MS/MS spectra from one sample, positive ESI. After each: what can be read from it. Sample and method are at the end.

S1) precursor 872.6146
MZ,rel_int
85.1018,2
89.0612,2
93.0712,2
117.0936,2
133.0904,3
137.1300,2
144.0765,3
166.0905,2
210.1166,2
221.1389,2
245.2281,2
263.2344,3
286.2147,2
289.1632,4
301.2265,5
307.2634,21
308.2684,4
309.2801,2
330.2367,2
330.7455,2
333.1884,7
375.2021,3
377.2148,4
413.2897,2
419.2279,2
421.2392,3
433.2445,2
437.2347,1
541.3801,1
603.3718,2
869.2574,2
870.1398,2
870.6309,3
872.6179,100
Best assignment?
By mass alone: 144.0765 C5H10N3O2+, 85.1018 C6H13+. Elutes at 11.9 min.

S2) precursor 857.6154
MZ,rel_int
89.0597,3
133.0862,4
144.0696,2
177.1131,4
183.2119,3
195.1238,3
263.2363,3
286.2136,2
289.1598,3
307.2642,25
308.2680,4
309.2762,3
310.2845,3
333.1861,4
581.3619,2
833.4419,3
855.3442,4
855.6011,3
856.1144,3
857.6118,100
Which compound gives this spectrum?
By mass alone: 133.0862 C6H13O3+, 89.0597 C4H9O2+. Possible markers: 133.0862 (polyethylene glycol unit). Elutes at 12.4 min.

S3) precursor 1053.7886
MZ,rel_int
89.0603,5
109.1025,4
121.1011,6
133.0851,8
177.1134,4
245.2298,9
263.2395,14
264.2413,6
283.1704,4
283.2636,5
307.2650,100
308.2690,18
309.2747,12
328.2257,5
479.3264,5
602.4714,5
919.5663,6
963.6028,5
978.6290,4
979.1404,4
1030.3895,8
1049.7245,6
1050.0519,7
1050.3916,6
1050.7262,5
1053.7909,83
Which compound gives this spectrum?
By mass alone: 121.1011 C9H13+, 89.0603 C4H9O2+. Elutes at 12.5 min.

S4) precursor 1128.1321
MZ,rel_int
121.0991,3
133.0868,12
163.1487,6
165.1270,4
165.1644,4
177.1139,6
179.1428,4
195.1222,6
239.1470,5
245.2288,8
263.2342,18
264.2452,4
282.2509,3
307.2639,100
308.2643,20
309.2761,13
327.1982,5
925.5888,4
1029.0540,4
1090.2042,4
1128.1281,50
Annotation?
By mass alone: 163.1487 C12H19+, 133.0868 C6H13O3+. Elutes at 13.0 min.

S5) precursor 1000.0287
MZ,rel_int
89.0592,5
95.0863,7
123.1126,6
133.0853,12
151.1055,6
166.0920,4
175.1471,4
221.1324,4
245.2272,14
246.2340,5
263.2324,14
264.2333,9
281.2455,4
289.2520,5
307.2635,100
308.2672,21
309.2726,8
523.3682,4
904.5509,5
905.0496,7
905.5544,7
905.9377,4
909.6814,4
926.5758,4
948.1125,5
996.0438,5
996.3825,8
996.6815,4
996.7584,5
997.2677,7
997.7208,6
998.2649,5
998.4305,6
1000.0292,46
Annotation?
By mass alone: 95.0863 C7H11+, 89.0592 C4H9O2+. Elutes at 13.1 min.

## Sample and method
Source given for the study: food metagenome
Mass spectrometer: maXis
Run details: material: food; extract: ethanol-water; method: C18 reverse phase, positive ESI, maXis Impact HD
Data set: GFOP - Food - Plate1-26;28
Accession: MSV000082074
